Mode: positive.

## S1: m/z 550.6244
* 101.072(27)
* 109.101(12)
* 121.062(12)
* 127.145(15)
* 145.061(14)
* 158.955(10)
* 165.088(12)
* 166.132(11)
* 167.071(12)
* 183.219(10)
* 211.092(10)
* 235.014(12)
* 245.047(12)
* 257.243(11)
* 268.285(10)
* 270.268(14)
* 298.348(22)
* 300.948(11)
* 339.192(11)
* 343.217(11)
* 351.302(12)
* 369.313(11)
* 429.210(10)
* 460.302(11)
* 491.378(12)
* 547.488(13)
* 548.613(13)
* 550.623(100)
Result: Tentative composition C38H80N+. This scan alone may not settle the call. Some main peaks are unassigned, so the spectrum may be mixed. Retention time: 12.5 min.

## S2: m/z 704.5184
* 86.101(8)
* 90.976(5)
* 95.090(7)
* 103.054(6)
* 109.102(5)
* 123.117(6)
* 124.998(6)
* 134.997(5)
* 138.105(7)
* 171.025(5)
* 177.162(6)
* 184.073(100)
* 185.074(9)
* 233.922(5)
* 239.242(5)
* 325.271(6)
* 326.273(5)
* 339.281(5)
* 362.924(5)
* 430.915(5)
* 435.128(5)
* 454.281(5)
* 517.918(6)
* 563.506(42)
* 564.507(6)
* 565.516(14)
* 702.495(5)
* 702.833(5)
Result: Tentative composition C38H75NO8P+. Confidence 0.74. Retention time: 13.2 min.
Annotated peaks: 565.516 C36H69O4+ loss of C2H6NO4P; 563.506 C36H67O4+ loss of C2H8NO4P; 325.271 C20H37O3+; 184.073 C5H15NO4P+; 124.998 C2H6O4P+; 123.117 C9H15+; 103.054 C8H7+

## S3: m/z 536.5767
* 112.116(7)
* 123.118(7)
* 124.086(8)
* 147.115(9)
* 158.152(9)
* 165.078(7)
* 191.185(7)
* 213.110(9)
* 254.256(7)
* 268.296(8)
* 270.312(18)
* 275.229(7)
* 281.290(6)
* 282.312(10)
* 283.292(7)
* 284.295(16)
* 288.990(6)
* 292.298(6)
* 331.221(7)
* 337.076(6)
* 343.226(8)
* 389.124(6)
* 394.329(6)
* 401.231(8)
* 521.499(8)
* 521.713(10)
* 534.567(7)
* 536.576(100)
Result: Tentative composition C36H74NO+. This scan alone may not settle the call. Retention time: 12.6 min.

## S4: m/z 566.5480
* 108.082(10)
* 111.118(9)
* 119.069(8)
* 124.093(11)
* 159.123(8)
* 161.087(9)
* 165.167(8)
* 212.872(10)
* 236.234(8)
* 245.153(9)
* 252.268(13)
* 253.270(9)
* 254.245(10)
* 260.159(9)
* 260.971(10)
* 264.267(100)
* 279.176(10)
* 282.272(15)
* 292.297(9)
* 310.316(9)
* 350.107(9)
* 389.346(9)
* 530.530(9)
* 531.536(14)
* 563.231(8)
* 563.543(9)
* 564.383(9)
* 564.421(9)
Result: Tentatively the lipid Cer 36:1;O2 (C36H71NO3, [M+H]+). This scan alone may not settle the call. Confidence 0.69. Retention time: 12.2 min.
Annotated peaks: 530.530 C36H68NO+ loss of 2 H2O; 264.267 C18H34N+; 252.268 C17H34N+; 119.069 C5H11O3+

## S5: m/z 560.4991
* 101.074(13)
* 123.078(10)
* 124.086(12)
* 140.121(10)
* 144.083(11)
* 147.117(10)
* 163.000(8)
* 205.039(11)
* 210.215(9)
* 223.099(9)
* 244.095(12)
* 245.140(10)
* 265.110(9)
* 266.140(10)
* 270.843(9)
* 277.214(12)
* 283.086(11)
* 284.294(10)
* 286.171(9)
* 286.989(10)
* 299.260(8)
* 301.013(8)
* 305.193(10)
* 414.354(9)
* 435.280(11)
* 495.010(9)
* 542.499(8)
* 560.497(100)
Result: Composition C34H67NNaO3+; not identified further. Another ion of the same compound would help confirm this. Retention time: 13.1 min.

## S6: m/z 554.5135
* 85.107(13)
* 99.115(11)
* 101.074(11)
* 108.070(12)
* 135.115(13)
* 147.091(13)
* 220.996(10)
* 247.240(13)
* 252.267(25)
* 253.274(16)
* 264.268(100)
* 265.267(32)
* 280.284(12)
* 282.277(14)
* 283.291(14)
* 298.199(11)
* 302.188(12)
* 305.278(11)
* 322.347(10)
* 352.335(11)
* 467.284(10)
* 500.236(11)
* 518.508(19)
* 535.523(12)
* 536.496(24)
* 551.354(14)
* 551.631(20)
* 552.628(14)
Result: Probably Cer 34:1;O3, C34H67NO4, as [M+H]+. Retention time: 12.2 min.

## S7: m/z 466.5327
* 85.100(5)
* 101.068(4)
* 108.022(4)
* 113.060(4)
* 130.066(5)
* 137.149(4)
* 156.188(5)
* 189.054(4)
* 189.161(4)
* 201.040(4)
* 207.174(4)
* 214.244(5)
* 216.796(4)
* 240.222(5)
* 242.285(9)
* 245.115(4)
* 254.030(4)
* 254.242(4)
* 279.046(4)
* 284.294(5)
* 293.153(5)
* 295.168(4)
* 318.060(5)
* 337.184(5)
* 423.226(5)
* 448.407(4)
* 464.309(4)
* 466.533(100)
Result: Tentative composition C32H68N+. This scan alone may not settle the call. Retention time: 12.4 min.

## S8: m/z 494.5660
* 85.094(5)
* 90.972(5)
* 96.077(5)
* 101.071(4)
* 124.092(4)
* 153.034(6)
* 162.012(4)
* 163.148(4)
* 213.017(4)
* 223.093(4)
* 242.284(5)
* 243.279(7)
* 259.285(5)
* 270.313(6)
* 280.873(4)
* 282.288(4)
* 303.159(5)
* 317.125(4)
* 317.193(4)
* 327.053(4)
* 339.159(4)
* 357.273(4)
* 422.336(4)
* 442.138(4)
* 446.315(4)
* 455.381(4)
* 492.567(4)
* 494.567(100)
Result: Tentative composition C34H72N+. Retention time: 12.4 min.

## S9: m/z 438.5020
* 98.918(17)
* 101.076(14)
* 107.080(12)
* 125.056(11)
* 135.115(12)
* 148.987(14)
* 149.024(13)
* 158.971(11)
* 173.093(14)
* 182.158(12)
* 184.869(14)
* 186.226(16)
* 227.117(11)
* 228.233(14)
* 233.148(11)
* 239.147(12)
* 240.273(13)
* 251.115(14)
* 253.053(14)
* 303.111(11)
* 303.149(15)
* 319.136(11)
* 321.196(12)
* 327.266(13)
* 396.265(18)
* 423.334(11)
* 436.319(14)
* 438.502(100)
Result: Tentative composition C30H64N+. This scan alone may not settle the call. Some main peaks are unassigned, so the spectrum may be mixed. Retention time: 12.5 min.

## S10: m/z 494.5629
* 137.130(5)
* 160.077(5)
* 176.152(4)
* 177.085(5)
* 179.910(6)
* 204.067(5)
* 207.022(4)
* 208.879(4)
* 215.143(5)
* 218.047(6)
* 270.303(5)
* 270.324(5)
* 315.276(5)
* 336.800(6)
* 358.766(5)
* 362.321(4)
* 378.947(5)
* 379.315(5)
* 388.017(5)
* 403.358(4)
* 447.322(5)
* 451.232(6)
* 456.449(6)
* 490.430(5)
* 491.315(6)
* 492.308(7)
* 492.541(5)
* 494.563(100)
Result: Tentative composition C34H72N+. This scan alone may not settle the call. Retention time: 12.9 min.

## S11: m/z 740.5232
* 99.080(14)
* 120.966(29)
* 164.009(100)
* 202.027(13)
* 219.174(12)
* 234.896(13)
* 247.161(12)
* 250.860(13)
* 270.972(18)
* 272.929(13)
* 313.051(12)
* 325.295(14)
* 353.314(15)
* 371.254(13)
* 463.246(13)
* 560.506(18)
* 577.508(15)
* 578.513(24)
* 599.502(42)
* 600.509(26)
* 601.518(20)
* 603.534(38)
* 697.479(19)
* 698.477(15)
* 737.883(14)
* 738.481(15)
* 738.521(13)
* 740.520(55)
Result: Tentatively the lipid PE 36:4 (C41H74NO8P, [M+H]+). Confidence 0.57. Retention time: 13.2 min.
Annotated peaks: 740.520 C41H75NO8P+ (precursor); 698.477 C38H69NO8P+ loss of C3H6; 697.479 C39H70O8P+ loss of C2H5N; 603.534 C39H71O4+ loss of C2H4NO4P; 601.518 C39H69O4+ loss of C2H6NO4P; 600.509 C35H71NO4P+ loss of C6H4O4; 599.502 C39H67O4+ loss of C2H8NO4P; 578.513 C36H68NO4+ loss of C5H7O4P; 560.506 C36H66NO3+ loss of C5H9O5P; 463.246 C22H40O8P+; 371.254 C17H40O6P+; 219.174 C15H23O+; 164.009 C4H7NO4P+; 99.080 C6H11O+

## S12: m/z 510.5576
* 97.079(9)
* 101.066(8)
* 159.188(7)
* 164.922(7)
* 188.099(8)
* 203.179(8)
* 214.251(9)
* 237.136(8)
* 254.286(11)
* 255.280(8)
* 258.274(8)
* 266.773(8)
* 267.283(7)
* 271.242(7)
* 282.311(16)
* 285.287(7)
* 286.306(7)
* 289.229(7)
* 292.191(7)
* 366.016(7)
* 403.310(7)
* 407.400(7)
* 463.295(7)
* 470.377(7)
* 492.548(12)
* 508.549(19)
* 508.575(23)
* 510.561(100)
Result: Tentative composition C34H72NO+. This scan alone may not settle the call. Retention time: 12.9 min.

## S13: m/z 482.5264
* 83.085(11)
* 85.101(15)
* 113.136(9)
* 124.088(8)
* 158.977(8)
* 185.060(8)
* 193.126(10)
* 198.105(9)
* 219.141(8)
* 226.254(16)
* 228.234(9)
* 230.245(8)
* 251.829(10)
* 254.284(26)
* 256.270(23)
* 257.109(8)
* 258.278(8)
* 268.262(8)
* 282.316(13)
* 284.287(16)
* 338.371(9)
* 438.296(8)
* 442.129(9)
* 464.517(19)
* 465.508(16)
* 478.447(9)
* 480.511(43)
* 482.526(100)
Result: Composition C32H68NO+; not identified further. This scan alone may not settle the call. Retention time: 12.9 min.

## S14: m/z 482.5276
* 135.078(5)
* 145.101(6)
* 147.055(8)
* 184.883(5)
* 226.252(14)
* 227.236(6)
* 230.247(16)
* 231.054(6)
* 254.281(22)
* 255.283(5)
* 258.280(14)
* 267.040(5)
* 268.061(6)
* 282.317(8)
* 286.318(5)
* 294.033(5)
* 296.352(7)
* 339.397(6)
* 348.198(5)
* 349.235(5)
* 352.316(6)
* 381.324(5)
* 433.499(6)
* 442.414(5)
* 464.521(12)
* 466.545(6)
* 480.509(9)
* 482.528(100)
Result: Composition C32H68NO+; not identified further. This scan alone may not settle the call. Retention time: 12.4 min.

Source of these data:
Species: Pseudomonas aeruginosa
Acquired on: maXis
Run details: treatment: bicarbonate; strain: PACF09
Data set: Bicarbonate and Pseudomonas 3D
Repository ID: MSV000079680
